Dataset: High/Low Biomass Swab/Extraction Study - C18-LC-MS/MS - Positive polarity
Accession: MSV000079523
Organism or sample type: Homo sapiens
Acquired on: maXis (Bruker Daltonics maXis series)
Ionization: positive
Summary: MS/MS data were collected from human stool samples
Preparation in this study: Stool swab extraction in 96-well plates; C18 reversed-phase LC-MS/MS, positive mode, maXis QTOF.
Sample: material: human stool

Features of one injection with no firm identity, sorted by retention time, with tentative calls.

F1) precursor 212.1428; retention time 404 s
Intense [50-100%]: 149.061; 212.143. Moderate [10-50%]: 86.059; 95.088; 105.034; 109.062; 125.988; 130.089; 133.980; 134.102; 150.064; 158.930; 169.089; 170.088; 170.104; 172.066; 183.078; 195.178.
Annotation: Ion formula probably C15H18N+. A better scan would help confirm this. Much of the strong signal is not assigned to this ion.

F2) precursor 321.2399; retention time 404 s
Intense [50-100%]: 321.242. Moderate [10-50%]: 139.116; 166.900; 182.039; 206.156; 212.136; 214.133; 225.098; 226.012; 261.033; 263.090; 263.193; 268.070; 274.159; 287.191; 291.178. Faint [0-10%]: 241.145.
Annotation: Ion formula probably C18H34NaO3+. Another ion of the same compound would help confirm this. Much of the strong signal is not assigned to this ion.

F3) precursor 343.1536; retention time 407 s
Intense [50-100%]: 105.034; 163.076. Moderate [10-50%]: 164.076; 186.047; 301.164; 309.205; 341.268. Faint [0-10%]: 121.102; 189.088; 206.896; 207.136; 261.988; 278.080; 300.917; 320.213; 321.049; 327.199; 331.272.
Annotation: Tentatively Di(propylene glycol) dibenzoate, CC(COCC(C)OC(=O)c1ccccc1)OC(=O)c1ccccc1 or a related isomer (C20H22O5, [M+H]+).
Candidates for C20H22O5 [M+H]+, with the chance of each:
- 0.42 Di(propylene glycol) dibenzoate, CC(COCC(C)OC(=O)c1ccccc1)OC(=O)c1ccccc1
- 0.22 2-(2-benzoyloxypropoxy)propyl benzoate, CC(COC(=O)c1ccccc1)OCC(C)OC(=O)c1ccccc1
- 0.10 3-(3-benzoyloxypropoxy)propyl benzoate, O=C(OCCCOCCCOC(=O)c1ccccc1)c1ccccc1
- 0.26 something else
Assigned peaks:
- 163.076: C10H11O2+
- 121.102: C9H13+
- 105.034: C7H5O+

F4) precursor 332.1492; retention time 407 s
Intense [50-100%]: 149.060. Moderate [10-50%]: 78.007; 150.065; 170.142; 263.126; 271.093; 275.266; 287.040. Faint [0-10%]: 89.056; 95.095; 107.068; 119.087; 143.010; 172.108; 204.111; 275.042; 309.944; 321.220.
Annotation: The ion is C18H22NO5+. A better scan would help confirm this.
Assigned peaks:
- 263.126: C15H19O4+ loss of C3H3NO
- 149.060: C9H9O2+
- 119.087: C9H11+

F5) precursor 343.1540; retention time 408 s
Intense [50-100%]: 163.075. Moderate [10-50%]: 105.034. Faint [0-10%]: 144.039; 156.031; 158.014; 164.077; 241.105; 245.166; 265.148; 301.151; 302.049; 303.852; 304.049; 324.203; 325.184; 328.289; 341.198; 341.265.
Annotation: Likely Di(propylene glycol) dibenzoate, CC(COCC(C)OC(=O)c1ccccc1)OC(=O)c1ccccc1 or a close isomer (C20H22O5, [M+H]+).
Candidates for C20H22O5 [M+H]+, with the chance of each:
- 0.43 Di(propylene glycol) dibenzoate, CC(COCC(C)OC(=O)c1ccccc1)OC(=O)c1ccccc1
- 0.07 2-(2-benzoyloxypropoxy)propyl benzoate, CC(COC(=O)c1ccccc1)OCC(C)OC(=O)c1ccccc1
- 0.05 3-(3-benzoyloxypropoxy)propyl benzoate, O=C(OCCCOCCCOC(=O)c1ccccc1)c1ccccc1
- 0.45 something else
Assigned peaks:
- 241.105: C12H17O5+
- 163.075: C10H11O2+
- 105.034: C7H5O+

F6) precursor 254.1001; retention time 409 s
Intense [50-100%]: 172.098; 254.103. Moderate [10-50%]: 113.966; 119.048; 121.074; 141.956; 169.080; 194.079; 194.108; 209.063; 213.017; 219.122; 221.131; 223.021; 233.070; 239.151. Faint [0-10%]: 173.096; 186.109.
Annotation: Mass differences fit C2H4O2 to 194.079. Formula: undetermined. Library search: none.

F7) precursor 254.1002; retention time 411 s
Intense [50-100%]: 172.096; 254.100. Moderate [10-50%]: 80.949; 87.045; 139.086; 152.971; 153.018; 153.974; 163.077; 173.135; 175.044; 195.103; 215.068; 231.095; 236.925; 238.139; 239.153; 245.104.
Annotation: Ion formula probably C10H17NNaO5+. A better scan would help confirm this.

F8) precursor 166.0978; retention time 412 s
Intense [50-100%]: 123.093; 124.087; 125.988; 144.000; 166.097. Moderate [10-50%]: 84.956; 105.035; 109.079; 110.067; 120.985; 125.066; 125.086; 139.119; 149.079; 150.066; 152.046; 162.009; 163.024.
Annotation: The ion is C8H12N3O+. A better scan would help confirm this. Much of the strong signal is not assigned to this ion.

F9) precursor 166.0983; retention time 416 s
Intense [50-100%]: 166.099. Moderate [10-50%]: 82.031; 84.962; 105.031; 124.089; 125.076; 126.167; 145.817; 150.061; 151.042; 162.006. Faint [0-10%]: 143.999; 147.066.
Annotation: Ion formula probably C8H12N3O+. A better scan would help confirm this. Much of the strong signal is not assigned to this ion.

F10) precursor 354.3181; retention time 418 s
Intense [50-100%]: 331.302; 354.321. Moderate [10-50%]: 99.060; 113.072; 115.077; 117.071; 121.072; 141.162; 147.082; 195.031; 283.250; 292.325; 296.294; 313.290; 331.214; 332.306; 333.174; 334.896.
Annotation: Fragments with one fitting formula: 115.077 C6H11O2+, 113.072 C5H9N2O+. Formula: undetermined. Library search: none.

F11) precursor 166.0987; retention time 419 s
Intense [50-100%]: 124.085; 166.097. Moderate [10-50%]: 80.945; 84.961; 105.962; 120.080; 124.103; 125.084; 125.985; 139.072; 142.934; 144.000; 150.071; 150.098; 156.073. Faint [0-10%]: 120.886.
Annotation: The ion is C8H12N3O+. A better scan would help confirm this. Much of the strong signal is not assigned to this ion.

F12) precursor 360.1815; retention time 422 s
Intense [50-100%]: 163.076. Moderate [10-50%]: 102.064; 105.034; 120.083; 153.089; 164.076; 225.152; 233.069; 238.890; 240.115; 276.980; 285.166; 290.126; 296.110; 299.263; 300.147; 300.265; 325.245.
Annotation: Ion formula probably C20H26NO5+. Another ion of the same compound would help confirm this.

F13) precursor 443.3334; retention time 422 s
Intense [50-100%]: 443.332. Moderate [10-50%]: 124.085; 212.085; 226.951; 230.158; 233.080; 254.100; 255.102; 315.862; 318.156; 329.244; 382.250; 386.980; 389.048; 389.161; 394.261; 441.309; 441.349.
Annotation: Ion formula probably C23H48NaO6+. Another ion of the same compound would help confirm this. Much of the strong signal is not assigned to this ion.

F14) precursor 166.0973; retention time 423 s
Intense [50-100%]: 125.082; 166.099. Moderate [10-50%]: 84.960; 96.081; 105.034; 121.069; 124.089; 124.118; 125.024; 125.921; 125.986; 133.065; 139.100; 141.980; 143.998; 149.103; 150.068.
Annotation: Ion formula probably C8H12N3O+. A better scan would help confirm this. Much of the strong signal is not assigned to this ion.

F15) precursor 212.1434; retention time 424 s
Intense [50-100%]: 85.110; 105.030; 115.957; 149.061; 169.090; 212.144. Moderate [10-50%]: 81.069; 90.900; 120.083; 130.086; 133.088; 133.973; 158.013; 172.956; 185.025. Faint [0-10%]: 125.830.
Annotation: Ion formula probably C15H18N+. A better scan would help confirm this. Much of the strong signal is not assigned to this ion.

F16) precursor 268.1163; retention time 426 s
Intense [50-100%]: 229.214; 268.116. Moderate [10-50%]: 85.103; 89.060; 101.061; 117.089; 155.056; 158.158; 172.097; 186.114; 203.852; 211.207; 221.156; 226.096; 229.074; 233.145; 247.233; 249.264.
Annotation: Fragments with one fitting formula: 89.060 C4H9O2+. Often a marker: 89.060 (polyethylene glycol unit); isomers are possible. Formula: undetermined. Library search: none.

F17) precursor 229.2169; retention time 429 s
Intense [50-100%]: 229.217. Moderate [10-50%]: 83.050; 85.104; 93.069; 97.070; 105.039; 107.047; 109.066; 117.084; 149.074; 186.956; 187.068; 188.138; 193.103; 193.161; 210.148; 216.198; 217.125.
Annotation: The ion is C14H29O2+. A better scan would help confirm this. Much of the strong signal is not assigned to this ion.

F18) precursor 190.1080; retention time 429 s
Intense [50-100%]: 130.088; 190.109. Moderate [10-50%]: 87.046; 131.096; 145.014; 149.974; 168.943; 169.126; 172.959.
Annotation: Ion formula probably C8H16NO4+.

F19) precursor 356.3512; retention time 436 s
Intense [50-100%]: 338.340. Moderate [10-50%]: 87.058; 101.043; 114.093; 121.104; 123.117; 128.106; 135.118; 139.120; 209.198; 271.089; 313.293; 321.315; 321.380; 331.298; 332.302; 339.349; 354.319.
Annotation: Ion formula probably C22H46NO2+.
Assigned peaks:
- 338.340: C22H44NO+ loss of H2O
- 321.315: C22H41O+ loss of H2O + NH3
- 135.118: C10H15+
- 128.106: C7H14NO+
- 123.117: C9H15+
- 114.093: C6H12NO+

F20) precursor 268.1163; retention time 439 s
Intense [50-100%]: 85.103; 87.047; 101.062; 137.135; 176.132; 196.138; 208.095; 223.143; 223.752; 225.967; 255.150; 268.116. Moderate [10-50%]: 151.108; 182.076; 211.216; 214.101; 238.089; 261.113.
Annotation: Mass differences fit C2H4O2 to 208.095. Fragments with one fitting formula: 85.103 C6H13+. Formula: undetermined. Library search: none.

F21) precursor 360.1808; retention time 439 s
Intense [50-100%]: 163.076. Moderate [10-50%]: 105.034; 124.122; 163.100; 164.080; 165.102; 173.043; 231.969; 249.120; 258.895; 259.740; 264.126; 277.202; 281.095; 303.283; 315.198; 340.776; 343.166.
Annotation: Ion formula probably C20H26NO5+. A better scan would help confirm this. Much of the strong signal is not assigned to this ion.

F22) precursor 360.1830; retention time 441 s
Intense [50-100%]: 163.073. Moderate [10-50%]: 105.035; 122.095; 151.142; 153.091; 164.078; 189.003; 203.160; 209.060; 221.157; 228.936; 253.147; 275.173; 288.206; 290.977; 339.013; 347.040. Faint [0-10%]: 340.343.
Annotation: Ion formula probably C20H26NO5+. A better scan would help confirm this. Much of the strong signal is not assigned to this ion.

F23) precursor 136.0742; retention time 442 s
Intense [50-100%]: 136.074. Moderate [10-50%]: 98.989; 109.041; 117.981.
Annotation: Ion formula probably C6H11NNaO+. A better scan would help confirm this.

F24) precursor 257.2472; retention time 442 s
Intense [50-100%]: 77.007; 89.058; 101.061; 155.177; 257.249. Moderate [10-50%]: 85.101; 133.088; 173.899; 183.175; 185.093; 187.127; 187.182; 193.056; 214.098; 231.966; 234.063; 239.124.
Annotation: Ion formula probably C16H33O2+. A better scan would help confirm this. Much of the strong signal is not assigned to this ion.

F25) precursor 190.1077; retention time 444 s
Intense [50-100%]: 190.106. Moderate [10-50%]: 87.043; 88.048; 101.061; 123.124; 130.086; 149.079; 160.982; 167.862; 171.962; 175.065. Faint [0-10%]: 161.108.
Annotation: Ion formula probably C8H16NO4+.
